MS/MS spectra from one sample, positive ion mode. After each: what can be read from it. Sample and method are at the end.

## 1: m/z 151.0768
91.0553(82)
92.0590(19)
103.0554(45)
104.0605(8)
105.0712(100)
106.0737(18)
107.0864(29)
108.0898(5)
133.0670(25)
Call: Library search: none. No confident formula. Losses from the precursor: H2O to 133.0670, CO2 to 107.0864, CH2O2 to 105.0712, C2H4O2 to 91.0553. Fragments with one fitting formula: 107.0864 C8H11+. Eluted at 3.4 min.

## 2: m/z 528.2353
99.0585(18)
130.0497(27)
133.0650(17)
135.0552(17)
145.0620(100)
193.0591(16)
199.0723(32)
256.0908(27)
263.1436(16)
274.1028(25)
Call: C24H38N3O8S+; most likely C24H37N3O8S as [M+H]+. No structure assigned. Class: Carboxylic acids and derivatives. A better scan would help confirm this. Estimated probability 0.86. Eluted at 3.6 min.
Ranked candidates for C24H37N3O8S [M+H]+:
  CC(C)(C)c1cc(S(=O)CC(NC(=O)CCC(N)C(=O)O)C(=O)NCC(=O)O)cc(C(C)(C)C)c1O (in silico) 17%
  other 83%
Assigned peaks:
  130.0497: C5H8NO3+
  133.0650: C9H9O+
  135.0552: C7H7N2O+
  193.0591: C9H9N2O3+
  199.0723: C8H11N2O4+
  274.1028: C10H16N3O6+

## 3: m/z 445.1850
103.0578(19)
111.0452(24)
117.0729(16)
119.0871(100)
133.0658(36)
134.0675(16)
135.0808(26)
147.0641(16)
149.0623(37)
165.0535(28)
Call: Tentative composition C24H29O8+. Much of the strong signal is not assigned to this ion. Eluted at 3.7 min.

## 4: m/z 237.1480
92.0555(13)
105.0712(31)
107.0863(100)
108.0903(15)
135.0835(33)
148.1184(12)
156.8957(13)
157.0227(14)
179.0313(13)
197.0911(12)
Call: Tentative composition C14H21O3+. Much of the strong signal is not assigned to this ion. Eluted at 3.8 min.

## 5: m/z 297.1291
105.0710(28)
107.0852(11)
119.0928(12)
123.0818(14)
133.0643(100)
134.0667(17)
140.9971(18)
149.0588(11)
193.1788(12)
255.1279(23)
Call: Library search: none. No confident formula. Fragments with one fitting formula: 107.0852 C8H11+. Eluted at 4.0 min.

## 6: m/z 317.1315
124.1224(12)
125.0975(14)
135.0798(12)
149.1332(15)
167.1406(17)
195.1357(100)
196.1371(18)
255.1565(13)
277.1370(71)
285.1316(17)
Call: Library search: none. No confident formula. Fragments with one fitting formula: 149.1332 C11H17+. Eluted at 4.0 min.

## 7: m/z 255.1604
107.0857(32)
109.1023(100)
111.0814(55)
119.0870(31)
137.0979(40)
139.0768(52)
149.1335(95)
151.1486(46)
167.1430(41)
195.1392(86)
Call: Composition C14H23O4+; not identified further. A better scan would help confirm this. Eluted at 4.0 min.

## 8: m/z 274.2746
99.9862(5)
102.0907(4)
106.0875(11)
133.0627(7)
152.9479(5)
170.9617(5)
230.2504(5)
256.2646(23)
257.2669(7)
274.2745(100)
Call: Tentative composition C16H36NO2+. Eluted at 4.2 min.

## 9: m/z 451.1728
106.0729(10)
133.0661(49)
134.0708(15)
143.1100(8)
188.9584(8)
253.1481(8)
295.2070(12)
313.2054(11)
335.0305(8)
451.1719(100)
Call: Tentative composition C24H28NaO7+. This ion alone may not settle the call. Eluted at 4.2 min.

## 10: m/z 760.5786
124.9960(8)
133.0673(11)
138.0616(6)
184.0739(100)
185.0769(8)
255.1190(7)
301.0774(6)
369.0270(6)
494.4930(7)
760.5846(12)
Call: Likely the lipid PC 34:1 (C42H82NO8P, [M+H]+). Estimated probability 0.88. Eluted at 4.4 min.
Assigned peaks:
  494.4930: C32H64NO2+
  760.5846: C42H83NO8P+ (precursor)

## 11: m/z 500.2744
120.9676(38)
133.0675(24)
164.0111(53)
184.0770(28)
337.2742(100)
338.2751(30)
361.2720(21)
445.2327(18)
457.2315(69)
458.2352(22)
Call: Tentative composition C25H43NO7P+. Estimated probability 0.56. Eluted at 5.5 min.
Assigned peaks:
  120.9676: C2H2O4P+
  164.0111: C4H7NO4P+
  337.2742: C21H37O3+
  361.2720: C23H37O3+
  445.2327: C22H38O7P+
  457.2315: C23H38O7P+

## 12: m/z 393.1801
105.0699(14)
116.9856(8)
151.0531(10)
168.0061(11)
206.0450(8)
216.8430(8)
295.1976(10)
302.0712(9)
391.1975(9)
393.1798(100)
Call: Tentative composition C19H31NaO5P+. This ion alone may not settle the call. Eluted at 5.5 min.

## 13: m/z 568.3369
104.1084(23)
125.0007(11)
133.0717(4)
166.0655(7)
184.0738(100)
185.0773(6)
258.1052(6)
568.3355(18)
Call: Tentatively the lipid LPC 22:6 (C30H50NO7P, [M+H]+). Estimated probability 0.51. Eluted at 5.7 min.
Assigned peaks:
  125.0007: C2H6O4P+
  166.0655: C12H8N+
  568.3355: C30H51NO7P+ (precursor)

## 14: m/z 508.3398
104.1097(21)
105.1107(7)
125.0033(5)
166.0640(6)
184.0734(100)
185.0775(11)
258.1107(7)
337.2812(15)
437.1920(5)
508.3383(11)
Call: Likely the lipid LPC 17:1 (C25H50NO7P, [M+H]+). Estimated probability 0.74. Eluted at 5.8 min.
Assigned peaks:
  166.0640: C12H8N+
  184.0734: C5H15NO4P+
  508.3383: C25H51NO7P+ (precursor)

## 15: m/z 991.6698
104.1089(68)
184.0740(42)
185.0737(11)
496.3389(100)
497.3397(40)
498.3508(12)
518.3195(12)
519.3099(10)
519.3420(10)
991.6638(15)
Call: Composition C48H101N2O14P2+; not identified further. A better scan would help confirm this. Estimated probability 0.95. Eluted at 5.9 min.

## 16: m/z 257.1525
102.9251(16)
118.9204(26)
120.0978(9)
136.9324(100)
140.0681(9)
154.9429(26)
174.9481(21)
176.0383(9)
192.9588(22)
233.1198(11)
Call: Composition C15H22NaO2+; not identified further. This ion alone may not settle the call. Much of the strong signal is not assigned to this ion. Eluted at 6.1 min.

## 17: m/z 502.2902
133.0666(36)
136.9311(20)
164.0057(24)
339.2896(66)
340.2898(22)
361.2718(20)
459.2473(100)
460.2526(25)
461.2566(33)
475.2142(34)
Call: Composition C23H46NNaO7P+; not identified further. Eluted at 6.2 min.

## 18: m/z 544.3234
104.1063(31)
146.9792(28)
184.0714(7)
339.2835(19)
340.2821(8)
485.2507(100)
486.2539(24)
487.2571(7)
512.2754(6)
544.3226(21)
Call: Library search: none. Formula candidates: C29H47NNaO7+ (80% of fragment height). Losses from the precursor: C3H9N to 485.2507. Fragments with one fitting formula: 104.1063 C5H14NO+. Eluted at 6.2 min.

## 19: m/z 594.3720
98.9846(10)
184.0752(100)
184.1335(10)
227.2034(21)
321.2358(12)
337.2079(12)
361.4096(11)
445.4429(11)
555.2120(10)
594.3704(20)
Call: Likely the lipid PC 21:1;O (C29H56NO9P, [M+H]+). A better scan would help confirm this. Estimated probability 0.74. Eluted at 6.5 min.
Assigned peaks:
  98.9846: H4O4P+
  184.0752: C12H10NO+
  184.1335: C10H18NO2+
  594.3704: C29H57NO9P+ (precursor)

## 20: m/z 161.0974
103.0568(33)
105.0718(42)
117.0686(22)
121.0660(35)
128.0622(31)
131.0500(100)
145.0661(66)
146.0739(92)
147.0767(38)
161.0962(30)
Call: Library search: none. No confident formula. Eluted at 6.6 min.

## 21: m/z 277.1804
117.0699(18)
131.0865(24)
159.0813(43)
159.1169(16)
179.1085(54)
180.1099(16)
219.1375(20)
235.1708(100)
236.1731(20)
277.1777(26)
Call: Tentative composition C17H25O3+. Eluted at 6.6 min.

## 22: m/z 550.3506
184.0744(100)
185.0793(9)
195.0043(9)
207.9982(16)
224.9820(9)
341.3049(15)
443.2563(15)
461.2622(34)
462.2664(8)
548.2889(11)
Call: Tentatively the lipid PC 19:1 (C27H52NO8P, [M+H]+). Estimated probability 0.67. Eluted at 6.6 min.
Assigned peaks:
  184.0744: C12H10NO+
  195.0043: C5H8O6P+
  207.9982: C5H7NO6P+
  341.3049: C21H41O3+
  461.2622: C23H42O7P+

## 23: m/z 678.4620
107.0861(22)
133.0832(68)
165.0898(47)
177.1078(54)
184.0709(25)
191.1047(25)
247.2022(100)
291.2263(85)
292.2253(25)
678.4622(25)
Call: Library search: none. No confident formula. Fragments with one fitting formula: 107.0861 C8H11+. Eluted at 6.8 min.

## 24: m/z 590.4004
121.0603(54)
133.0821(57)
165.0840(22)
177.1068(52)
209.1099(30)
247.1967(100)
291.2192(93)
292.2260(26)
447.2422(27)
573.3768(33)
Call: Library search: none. No confident formula. Losses from the precursor: NH3 to 573.3768. Eluted at 6.8 min.

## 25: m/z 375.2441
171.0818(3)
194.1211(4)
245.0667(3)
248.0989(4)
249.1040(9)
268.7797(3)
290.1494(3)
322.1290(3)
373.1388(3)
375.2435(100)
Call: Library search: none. No confident formula. Eluted at 6.9 min.

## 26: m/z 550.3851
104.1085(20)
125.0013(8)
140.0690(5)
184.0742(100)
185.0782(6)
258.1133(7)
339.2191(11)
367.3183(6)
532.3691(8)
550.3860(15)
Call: Tentatively the lipid LPC 20:1 (C28H56NO7P, [M+H]+). Estimated probability 0.56. Eluted at 7.0 min.
Assigned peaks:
  140.0690: C7H10NO2+
  367.3183: C23H43O3+
  550.3860: C28H57NO7P+ (precursor)

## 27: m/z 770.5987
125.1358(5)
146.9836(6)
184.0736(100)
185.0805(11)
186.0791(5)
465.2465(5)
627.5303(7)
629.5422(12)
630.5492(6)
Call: Likely the lipid PC O-36:3 (C44H84NO7P, [M+H]+). Estimated probability 0.74. Eluted at 8.0 min.
Assigned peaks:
  146.9836: C4H4O4P+
  185.0805: C9H13O4+
  627.5303: C41H71O4+

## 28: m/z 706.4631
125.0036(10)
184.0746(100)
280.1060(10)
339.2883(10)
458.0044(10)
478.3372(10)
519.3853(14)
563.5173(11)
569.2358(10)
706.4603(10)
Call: C36H69NO10P+; most likely C36H68NO10P as [M+H]+. No structure assigned. Class: Glycerophospholipids. Estimated probability 0.74. Eluted at 8.2 min.
Assigned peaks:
  184.0746: C12H10NO+
  339.2883: C21H39O3+
  706.4603: C36H69NO10P+ (precursor)

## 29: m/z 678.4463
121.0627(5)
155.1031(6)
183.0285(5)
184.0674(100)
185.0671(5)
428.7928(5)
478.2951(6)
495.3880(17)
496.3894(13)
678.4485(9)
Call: Tentative composition C38H65NO7P+. Much of the strong signal is not assigned to this ion. Eluted at 8.2 min.

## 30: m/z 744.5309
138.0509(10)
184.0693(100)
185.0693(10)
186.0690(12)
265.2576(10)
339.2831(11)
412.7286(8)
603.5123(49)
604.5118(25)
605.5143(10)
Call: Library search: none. No confident formula. Losses from the precursor: C2H8NO4P to 603.5123. Eluted at 8.2 min.

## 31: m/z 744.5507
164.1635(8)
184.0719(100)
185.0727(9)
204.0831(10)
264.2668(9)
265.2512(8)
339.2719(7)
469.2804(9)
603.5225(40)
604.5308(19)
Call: Tentative composition C41H79NO8P+. Estimated probability 0.74. Eluted at 8.2 min.
Assigned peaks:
  184.0719: C5H15NO4P+
  264.2668: C18H34N+
  265.2512: C18H33O+
  604.5308: C38H70NO4+

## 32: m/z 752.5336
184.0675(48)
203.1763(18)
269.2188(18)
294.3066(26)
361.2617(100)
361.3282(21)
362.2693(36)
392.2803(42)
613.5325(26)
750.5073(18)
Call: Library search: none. No confident formula. Eluted at 8.4 min.

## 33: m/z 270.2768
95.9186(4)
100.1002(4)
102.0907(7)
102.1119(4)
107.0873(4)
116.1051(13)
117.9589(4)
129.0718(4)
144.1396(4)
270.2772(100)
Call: Tentative composition C17H36NO+. A better scan would help confirm this. Eluted at 8.4 min.

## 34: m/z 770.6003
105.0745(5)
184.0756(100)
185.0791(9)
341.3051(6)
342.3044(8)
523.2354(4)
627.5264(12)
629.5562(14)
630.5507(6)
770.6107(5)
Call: C44H85NO7P+; most likely C44H84NO7P as [M+H]+. No structure assigned. Estimated probability 0.74. Eluted at 8.5 min.
Assigned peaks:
  184.0756: C12H10NO+
  341.3051: C21H41O3+
  770.6107: C44H85NO7P+ (precursor)

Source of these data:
Species: Homo sapiens
Mass spectrometer: maXis
Preparation in this study: 2013 protocol into aqueous and organic fractions; UPLC-QTOF MS on a maXis instrument.
Material: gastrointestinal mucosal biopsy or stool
Method: organic extract, maXis
Data set: Human dataset
